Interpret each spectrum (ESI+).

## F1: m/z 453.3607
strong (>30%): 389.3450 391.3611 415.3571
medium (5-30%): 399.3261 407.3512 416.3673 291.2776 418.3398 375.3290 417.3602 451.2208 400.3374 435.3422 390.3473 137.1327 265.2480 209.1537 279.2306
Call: Tentative composition C27H49O5+. This scan alone may not settle the call. Estimated probability 0.79. Retention time: 5.1 min.
Fragment ions: 137.1327 C10H17+ | 209.1537 C13H21O2+ | 279.2306 C18H31O2+ | 375.3290 C25H43O2+ (loss of C2H6O3) | 389.3450 C26H45O2+ (loss of CH2O2 + H2O) | 391.3611 C26H47O2+ (loss of CH2O3) | 399.3261 C27H43O2+ (loss of 3 H2O) | 407.3512 C26H47O3+ (loss of CH2O2) | 435.3422 C27H47O4+ (loss of H2O)

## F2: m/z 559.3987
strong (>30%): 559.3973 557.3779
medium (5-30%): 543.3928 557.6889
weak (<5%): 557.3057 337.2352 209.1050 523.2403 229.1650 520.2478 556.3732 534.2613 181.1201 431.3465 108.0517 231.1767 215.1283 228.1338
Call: Tentative composition C32H56NaO6+. Another ion of the same compound would help confirm this. Retention time: 5.1 min.

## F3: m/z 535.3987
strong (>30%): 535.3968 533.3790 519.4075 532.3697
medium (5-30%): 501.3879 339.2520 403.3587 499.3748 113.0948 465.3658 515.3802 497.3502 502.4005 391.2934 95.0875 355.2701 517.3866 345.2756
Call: Tentative composition C32H55O6+. This scan alone may not settle the call. Retention time: 5.2 min.

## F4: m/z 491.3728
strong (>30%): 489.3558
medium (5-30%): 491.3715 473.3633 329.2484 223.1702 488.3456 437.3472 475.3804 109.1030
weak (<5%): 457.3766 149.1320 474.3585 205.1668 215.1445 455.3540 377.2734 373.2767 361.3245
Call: Tentative composition C30H51O5+. Retention time: 5.2 min.

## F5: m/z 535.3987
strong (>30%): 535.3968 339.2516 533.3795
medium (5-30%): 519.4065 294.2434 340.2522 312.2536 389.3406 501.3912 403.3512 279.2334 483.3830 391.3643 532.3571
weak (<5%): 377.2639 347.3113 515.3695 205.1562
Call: Tentative composition C32H55O6+. This scan alone may not settle the call. Retention time: 5.2 min.

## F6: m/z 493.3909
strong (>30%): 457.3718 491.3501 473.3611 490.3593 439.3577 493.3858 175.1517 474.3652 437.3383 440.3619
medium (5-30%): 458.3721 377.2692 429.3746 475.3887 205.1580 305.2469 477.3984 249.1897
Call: Tentative composition C30H53O5+. This scan alone may not settle the call. Retention time: 5.2 min.

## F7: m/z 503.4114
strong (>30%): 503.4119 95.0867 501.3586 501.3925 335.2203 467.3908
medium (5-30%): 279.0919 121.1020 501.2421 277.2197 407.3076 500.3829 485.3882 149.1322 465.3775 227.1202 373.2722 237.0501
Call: Ion formula C32H55O4+; adduct and structure open. This scan alone may not settle the call. Retention time: 5.2 min.

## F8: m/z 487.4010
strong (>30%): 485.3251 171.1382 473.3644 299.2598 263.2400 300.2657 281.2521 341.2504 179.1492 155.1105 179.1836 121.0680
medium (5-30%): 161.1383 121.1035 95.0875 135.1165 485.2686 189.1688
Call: Tentative composition C28H55O6+. Retention time: 5.2 min.

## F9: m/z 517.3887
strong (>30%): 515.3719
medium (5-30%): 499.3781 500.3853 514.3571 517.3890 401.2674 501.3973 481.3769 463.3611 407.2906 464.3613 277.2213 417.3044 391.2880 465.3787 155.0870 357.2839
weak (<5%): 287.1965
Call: Tentative composition C32H53O5+. This scan alone may not settle the call. Retention time: 5.2 min.

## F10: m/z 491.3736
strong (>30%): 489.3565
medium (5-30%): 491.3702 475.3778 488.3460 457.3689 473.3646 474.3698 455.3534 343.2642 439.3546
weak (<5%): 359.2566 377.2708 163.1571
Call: Tentative composition C30H51O5+. Retention time: 5.2 min.

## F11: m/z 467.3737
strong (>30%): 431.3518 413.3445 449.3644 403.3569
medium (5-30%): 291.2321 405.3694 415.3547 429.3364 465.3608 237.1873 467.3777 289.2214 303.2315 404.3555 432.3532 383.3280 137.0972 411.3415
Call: Tentative composition C28H51O5+. Estimated probability 0.82. Retention time: 5.2 min.
Fragment ions: 137.0972 C9H13O+ | 237.1873 C15H25O2+ | 291.2321 C19H31O2+ | 383.3280 C27H43O+ (loss of CH8O4) | 403.3569 C27H47O2+ (loss of CH2O2 + H2O) | 405.3694 C27H49O2+ (loss of CH2O3) | 413.3445 C28H45O2+ (loss of 3 H2O) | 431.3518 C28H47O3+ (loss of 2 H2O) | 449.3644 C28H49O4+ (loss of H2O) | 467.3777 precursor

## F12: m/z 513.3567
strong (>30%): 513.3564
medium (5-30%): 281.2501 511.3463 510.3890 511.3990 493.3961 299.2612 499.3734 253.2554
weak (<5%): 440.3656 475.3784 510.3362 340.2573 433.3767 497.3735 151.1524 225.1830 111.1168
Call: Tentative composition C30H50NaO5+. This scan alone may not settle the call. Retention time: 5.3 min.

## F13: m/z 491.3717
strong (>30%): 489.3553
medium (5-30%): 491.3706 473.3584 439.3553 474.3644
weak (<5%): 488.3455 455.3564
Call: Tentative composition C30H51O5+. Retention time: 5.1 min.

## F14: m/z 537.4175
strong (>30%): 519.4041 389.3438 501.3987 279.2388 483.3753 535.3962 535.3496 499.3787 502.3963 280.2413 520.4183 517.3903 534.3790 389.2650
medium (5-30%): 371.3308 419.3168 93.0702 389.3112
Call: Tentative composition C32H57O6+. This scan alone may not settle the call. Retention time: 5.1 min.

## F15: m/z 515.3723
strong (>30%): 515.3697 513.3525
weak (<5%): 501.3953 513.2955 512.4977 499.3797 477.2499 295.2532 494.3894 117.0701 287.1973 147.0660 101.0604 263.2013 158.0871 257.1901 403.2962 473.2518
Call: Tentative composition C30H52NaO5+. Another ion of the same compound would help confirm this. Retention time: 5.1 min.

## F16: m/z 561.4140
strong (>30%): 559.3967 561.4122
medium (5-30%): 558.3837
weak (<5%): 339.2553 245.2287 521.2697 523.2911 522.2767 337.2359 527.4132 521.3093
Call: Tentative composition C32H58NaO6+. This scan alone may not settle the call. Retention time: 5.3 min.

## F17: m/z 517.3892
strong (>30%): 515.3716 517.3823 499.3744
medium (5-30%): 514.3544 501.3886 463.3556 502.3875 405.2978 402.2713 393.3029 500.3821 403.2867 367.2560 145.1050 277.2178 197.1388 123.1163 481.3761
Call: Tentative composition C32H53O5+. Retention time: 5.2 min.

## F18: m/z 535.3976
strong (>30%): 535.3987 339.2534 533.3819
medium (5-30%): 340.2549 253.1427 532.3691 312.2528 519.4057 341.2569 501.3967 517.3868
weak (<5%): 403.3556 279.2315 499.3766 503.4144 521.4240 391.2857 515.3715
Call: Tentative composition C32H55O6+. This scan alone may not settle the call. Retention time: 5.3 min.

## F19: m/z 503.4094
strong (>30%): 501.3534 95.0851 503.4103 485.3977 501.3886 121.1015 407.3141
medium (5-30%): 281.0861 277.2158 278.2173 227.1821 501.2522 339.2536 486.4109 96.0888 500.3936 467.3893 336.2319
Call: Tentative composition C32H55O4+. Retention time: 5.2 min.

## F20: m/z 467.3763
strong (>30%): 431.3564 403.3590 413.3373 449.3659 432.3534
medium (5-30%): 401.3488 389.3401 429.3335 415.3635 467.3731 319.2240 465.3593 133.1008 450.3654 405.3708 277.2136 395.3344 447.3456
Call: Ion formula C28H51O5+; adduct and structure open. This scan alone may not settle the call. Estimated probability 0.95. Retention time: 5.2 min.
Fragment ions: 133.1008 C10H13+ | 277.2136 C18H29O2+ | 389.3401 C26H45O2+ (loss of C2H6O3) | 395.3344 C28H43O+ (loss of H8O4) | 403.3590 C27H47O2+ (loss of CH2O2 + H2O) | 405.3708 C27H49O2+ (loss of CH2O3) | 413.3373 C28H45O2+ (loss of 3 H2O) | 431.3564 C28H47O3+ (loss of 2 H2O) | 449.3659 C28H49O4+ (loss of H2O) | 467.3731 precursor

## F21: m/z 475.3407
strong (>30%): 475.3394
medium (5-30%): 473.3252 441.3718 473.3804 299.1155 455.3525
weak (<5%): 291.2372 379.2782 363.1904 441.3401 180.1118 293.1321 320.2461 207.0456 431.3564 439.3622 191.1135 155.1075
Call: Tentative composition C29H47O5+. This scan alone may not settle the call. Retention time: 5.1 min.

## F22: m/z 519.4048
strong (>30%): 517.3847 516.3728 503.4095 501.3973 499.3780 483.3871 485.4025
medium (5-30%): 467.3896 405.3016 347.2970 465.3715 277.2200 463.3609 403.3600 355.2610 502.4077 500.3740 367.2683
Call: Tentative composition C32H55O5+. Retention time: 5.2 min.

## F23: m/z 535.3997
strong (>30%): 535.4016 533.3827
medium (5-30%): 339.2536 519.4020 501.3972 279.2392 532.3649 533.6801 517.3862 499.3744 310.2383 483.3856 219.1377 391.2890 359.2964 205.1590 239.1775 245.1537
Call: Tentative composition C32H55O6+. Retention time: 5.2 min.

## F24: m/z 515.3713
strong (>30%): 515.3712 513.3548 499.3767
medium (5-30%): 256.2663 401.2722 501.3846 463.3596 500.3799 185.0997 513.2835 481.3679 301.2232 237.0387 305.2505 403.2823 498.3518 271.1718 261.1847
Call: Tentative composition C30H52NaO5+. Another ion of the same compound would help confirm this. Retention time: 5.2 min.

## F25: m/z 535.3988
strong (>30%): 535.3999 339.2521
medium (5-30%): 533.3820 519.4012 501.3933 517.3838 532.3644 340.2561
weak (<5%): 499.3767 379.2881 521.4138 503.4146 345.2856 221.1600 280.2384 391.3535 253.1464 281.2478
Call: Tentative composition C32H55O6+. This scan alone may not settle the call. Estimated probability 0.75. Retention time: 5.3 min.
Fragment ions: 253.1464 C14H21O4+ | 281.2478 C18H33O2+ | 339.2521 C20H35O4+ | 379.2881 C23H39O4+ | 391.3535 C26H47O2+ | 499.3767 C32H51O4+ (loss of 2 H2O) | 517.3838 C32H53O5+ (loss of H2O) | 535.3999 precursor

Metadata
Species: Homo sapiens
Instrument: maXis
Preparation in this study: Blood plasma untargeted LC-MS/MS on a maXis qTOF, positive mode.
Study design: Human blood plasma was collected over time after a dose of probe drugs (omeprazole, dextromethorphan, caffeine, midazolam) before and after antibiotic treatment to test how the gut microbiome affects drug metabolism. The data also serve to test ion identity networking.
Method: LC-MS/MS positive mode maXis
Clinical group: before antibiotics
Treatment: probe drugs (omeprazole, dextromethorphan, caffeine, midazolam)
Time: 005 min after dosing
Material: blood plasma
Dataset: INN - Drug Metabolism Blood
